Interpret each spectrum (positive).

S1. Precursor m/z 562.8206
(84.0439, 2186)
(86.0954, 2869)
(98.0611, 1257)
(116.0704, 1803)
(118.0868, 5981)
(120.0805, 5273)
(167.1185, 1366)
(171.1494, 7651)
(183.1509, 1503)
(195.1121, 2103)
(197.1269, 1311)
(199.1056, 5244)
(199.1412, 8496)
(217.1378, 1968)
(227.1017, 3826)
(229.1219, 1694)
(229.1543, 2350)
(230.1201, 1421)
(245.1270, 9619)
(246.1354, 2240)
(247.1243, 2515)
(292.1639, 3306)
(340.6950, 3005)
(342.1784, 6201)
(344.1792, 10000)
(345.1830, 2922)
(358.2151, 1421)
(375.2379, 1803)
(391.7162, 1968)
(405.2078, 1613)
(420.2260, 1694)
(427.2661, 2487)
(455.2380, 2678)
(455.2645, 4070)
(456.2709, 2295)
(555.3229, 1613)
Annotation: By mass alone: 171.1494 C9H19N2O+, 120.0805 C8H10N+, 118.0868 C5H12NO2+. Often a marker: 120.0805 (phenylalanine immonium); isomers are possible. RT 169 s.

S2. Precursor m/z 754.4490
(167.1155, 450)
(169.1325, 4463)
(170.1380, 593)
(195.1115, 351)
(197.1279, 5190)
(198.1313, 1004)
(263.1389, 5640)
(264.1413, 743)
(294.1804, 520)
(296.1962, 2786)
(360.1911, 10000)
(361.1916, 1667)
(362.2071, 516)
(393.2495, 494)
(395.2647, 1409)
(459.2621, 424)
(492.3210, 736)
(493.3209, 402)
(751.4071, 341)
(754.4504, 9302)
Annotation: Fragments: 296.1962 C15H26N3O3+, 263.1389 C14H19N2O3+, 197.1279 C10H17N2O2+, 169.1325 C9H17N2O+. Ion C39H60N7O8+, likely [M+H]+ of C39H59N7O8; structure open. (p = 0.88). RT 165 s.
Ranked candidates for C39H59N7O8 [M+H]+: 12% CC(C)C(N)C(=O)N1CCCC1C(=O)NC(C(=O)NC(C(=O)N1CCCC1C(=O)N1CCCC1C(=O)NC(Cc1ccccc1)C(=O)O)C(C)C)C(C)C (in silico) | 88% not listed

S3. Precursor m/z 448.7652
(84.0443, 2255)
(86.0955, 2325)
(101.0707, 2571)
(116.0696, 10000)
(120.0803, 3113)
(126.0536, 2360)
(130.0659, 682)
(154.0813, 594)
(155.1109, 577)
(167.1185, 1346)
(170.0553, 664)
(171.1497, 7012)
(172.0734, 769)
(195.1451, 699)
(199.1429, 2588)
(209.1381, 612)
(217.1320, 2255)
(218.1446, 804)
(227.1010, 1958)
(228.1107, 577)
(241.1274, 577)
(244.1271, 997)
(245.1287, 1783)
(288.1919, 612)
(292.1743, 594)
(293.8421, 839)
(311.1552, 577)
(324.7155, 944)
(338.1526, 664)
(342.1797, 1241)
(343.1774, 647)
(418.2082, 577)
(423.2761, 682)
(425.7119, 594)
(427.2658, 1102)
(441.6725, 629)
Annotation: By mass alone: 171.1497 C9H19N2O+, 120.0803 C8H10N+, 116.0696 C5H10NO2+. Often a marker: 120.0803 (phenylalanine immonium); isomers are possible. RT 165 s.

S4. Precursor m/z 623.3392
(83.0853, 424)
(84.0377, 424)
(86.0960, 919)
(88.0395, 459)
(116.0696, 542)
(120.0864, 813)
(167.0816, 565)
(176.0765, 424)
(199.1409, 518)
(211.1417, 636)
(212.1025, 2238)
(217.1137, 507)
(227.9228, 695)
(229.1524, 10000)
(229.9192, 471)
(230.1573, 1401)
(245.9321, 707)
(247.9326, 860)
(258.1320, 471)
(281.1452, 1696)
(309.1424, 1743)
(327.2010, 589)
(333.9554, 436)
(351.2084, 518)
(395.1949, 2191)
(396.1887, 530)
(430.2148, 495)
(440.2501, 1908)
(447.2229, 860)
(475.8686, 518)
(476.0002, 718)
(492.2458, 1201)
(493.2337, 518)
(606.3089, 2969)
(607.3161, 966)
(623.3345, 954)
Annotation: Losses from the precursor: NH3 to 606.3089. Ion C29H47N6O9+, likely [M+H]+ of C29H46N6O9; structure open. (p = 0.76). RT 172 s.

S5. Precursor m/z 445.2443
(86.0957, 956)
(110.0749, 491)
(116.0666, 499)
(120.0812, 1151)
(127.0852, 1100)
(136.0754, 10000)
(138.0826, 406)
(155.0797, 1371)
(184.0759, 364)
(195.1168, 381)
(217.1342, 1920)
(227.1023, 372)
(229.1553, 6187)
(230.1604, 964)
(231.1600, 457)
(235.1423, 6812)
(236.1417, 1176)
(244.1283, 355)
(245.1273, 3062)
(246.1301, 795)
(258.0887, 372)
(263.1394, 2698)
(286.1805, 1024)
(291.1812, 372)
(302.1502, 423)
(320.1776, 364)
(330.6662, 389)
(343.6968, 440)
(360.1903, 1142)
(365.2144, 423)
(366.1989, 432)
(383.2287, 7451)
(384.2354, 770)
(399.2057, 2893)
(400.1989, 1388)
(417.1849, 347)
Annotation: By mass alone: 120.0812 C8H10N+, 86.0957 C5H12N+. Ranked ion formulas (unconfirmed): C23H33N4O5+ (94% of fragment height). RT 167 s.

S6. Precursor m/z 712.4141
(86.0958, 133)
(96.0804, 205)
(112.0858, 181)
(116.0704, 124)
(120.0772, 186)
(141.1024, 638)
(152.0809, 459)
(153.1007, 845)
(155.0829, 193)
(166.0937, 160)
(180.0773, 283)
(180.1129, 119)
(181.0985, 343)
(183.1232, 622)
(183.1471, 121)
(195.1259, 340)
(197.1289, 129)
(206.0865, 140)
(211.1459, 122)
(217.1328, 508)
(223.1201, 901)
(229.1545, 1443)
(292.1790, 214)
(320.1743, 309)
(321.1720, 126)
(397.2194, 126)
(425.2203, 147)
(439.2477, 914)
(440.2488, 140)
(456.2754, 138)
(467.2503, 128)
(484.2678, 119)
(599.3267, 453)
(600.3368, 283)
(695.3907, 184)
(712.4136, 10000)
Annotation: By mass alone: 141.1024 C7H13N2O+, 96.0804 C6H10N+, 86.0958 C5H12N+. RT 158 s.

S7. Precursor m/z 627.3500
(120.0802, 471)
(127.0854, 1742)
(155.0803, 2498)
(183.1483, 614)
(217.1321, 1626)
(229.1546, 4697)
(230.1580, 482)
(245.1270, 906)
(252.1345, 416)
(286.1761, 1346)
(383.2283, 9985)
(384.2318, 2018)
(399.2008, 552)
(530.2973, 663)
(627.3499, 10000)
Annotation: Likely Isoleucine, L-prolyl-phenylalanyl-prolylglycyl-prolyl-, CCC(C)C(NC(=O)C1CCCN1C(=O)CNC(=O)C1CCCN1C(=O)C(Cc1ccccc1)NC(=O)C1CCCN1)C(=O)O or a close isomer (C32H46N6O7, [M+H]+). (p = 0.71). RT 160 s.
Ranked candidates for C32H46N6O7 [M+H]+: 71% Isoleucine, L-prolyl-phenylalanyl-prolylglycyl-prolyl-, CCC(C)C(NC(=O)C1CCCN1C(=O)CNC(=O)C1CCCN1C(=O)C(Cc1ccccc1)NC(=O)C1CCCN1)C(=O)O | 3% CC(C)CC(NC(=O)C1CCCN1C(=O)CNC(=O)C1CCCN1C(=O)C(Cc1ccccc1)NC(=O)C1CCCN1)C(=O)O (in silico) | 26% not listed

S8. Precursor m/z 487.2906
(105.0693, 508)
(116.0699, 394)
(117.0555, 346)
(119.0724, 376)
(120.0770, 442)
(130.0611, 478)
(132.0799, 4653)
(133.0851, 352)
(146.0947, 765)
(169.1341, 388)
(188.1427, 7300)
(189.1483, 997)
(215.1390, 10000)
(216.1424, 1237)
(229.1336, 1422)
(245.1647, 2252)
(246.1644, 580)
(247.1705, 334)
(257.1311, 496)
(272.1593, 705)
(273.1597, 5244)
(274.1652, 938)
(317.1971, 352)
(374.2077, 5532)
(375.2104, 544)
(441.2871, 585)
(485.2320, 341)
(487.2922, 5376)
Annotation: Fragment formulas: 273.1597 C16H21N2O2+, 215.1390 C10H19N2O3+, 188.1427 C13H18N+. Ion C26H39N4O5+, likely [M+H]+ of C26H38N4O5; structure open. (p = 0.76). RT 175 s.

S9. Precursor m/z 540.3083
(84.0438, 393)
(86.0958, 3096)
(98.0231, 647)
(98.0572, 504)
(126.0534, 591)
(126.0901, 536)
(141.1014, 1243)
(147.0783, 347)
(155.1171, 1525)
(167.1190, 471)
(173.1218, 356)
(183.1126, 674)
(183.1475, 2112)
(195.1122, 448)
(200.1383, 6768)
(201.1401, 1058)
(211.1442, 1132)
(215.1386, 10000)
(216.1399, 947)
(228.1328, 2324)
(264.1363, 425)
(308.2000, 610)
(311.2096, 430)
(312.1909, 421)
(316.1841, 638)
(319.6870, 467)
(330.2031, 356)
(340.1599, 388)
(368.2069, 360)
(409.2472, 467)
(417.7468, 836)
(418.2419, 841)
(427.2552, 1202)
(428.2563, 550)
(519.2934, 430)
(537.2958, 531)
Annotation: By mass alone: 98.0231 C4H4NO2+, 86.0958 C5H12N+. Often a marker: 86.0958 (leucine or isoleucine immonium); isomers are possible. RT 157 s.

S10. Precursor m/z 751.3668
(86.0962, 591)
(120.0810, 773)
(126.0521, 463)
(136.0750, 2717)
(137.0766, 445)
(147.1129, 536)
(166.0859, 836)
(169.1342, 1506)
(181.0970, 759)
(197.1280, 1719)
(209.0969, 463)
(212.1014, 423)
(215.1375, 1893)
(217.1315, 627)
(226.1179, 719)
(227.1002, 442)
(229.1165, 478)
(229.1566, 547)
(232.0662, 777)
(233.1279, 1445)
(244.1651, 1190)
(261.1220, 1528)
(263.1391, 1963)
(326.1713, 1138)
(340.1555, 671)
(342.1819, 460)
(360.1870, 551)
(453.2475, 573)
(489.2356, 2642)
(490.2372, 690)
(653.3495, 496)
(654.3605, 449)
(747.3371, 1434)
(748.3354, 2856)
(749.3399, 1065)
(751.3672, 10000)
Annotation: Peaks explained: 263.1391 C14H19N2O3+, 136.0750 C8H10NO+. Tentative composition C38H51N6O10+. (p = 0.89). RT 158 s.

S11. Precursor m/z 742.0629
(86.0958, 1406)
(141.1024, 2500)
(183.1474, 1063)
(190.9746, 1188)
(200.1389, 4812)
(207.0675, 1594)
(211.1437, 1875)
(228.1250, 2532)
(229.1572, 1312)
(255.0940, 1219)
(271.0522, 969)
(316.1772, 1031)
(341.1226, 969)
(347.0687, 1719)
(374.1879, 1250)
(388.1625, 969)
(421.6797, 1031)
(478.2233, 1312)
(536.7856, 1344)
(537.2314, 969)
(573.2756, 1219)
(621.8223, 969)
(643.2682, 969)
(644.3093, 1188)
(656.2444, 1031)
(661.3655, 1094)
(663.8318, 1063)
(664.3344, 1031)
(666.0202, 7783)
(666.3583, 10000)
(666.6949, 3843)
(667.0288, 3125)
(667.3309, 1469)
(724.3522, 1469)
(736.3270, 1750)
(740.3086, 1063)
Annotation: Losses from the precursor: C2H5NO2 to 667.0288. By mass alone: 141.1024 C7H13N2O+, 86.0958 C5H12N+. RT 179 s.

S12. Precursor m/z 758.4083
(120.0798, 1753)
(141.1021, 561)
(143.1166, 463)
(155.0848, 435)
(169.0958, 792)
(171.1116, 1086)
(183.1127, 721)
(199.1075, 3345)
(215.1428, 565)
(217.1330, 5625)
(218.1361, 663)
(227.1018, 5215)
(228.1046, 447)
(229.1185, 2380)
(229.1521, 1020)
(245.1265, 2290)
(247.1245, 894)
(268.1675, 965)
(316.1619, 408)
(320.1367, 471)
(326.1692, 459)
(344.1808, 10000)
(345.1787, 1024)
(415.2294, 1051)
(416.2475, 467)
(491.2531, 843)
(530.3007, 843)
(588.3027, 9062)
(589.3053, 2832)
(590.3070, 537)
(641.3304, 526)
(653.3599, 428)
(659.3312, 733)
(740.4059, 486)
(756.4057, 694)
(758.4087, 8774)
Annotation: Ion C37H56N7O10+, likely [M+H]+ of C37H55N7O10; structure open. (p = 0.85). RT 160 s.
Ranked candidates for C37H55N7O10 [M+H]+: 22% CC(NC(=O)C(N)C(C)C)C(=O)N1CCCC1C(=O)NC(Cc1ccccc1)C(=O)N1CCCC1C(=O)NC(CCC(=O)O)C(=O)NC(C(=O)O)C(C)C (in silico) | 78% not listed

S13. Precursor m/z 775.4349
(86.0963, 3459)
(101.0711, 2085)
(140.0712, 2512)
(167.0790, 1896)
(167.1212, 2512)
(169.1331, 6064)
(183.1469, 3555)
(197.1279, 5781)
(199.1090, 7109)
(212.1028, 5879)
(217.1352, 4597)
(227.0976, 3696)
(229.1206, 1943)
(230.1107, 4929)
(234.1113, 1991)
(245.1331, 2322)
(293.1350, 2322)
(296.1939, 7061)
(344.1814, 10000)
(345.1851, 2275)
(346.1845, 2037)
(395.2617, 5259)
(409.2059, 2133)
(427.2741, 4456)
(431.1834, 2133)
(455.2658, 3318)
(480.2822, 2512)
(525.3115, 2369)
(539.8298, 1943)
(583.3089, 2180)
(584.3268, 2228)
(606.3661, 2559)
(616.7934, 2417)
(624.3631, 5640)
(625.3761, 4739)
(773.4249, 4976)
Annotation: Tentative composition C40H60N6NaO8+. Another ion of the same compound would help confirm this. (p = 0.70). RT 172 s.

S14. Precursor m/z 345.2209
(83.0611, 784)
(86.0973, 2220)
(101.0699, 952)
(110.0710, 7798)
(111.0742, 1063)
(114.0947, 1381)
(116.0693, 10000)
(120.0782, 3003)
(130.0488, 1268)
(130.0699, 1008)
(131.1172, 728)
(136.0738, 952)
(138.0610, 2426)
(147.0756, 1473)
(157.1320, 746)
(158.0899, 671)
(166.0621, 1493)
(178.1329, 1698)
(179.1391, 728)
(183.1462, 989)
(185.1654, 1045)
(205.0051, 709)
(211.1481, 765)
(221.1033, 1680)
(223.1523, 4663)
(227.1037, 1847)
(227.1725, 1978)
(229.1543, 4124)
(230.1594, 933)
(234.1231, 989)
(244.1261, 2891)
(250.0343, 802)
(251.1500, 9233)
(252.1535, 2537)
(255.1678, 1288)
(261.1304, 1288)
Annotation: By mass alone: 147.0756 C5H11N2O3+, 116.0693 C5H10NO2+, 86.0973 C5H12N+. Often a marker: 86.0973 (leucine or isoleucine immonium); isomers are possible. Ranked ion formulas (unconfirmed): C17H33N2O3S+ (64% of fragment height). RT 159 s.

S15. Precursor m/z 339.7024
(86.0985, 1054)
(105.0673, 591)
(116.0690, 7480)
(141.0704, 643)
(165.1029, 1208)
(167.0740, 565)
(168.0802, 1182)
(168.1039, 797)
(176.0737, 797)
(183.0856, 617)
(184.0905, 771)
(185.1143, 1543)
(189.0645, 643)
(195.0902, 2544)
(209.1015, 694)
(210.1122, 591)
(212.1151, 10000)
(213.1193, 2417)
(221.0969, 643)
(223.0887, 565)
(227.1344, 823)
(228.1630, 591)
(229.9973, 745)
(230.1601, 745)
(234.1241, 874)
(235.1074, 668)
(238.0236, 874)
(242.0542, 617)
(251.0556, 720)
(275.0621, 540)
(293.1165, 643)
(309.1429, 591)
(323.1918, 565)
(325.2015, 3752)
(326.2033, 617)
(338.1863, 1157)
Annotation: By mass alone: 116.0690 C5H10NO2+. RT 172 s.

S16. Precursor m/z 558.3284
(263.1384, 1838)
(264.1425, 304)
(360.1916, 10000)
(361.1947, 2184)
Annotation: Likely CC(C)C(N)C(=O)NC(C(=O)N1CCCC1C(=O)N1CCCC1C(=O)NC(Cc1ccccc1)C(=O)O)C(C)C or a close isomer (C29H43N5O6, [M+H]+). Class: Polypeptides. (p = 0.78). RT 157 s.
Ranked candidates for C29H43N5O6 [M+H]+: 78% CC(C)C(N)C(=O)NC(C(=O)N1CCCC1C(=O)N1CCCC1C(=O)NC(Cc1ccccc1)C(=O)O)C(C)C | 22% not listed

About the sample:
Species named by the depositors: Homo sapiens
Acquired on: maXis
Preparation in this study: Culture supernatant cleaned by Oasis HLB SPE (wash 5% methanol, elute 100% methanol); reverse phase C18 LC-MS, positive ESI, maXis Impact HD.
Medium: tryptic soy broth
Setting: anaerobic
Material: culture supernatant
Method: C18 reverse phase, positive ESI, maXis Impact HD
Strain: Prevotella denticola F0289, Oral Taxon 291
Extract: SPE, 100% methanol elution
Dataset: HMP cultures full set
Keywords: bacteria, cultures, gut
Accession: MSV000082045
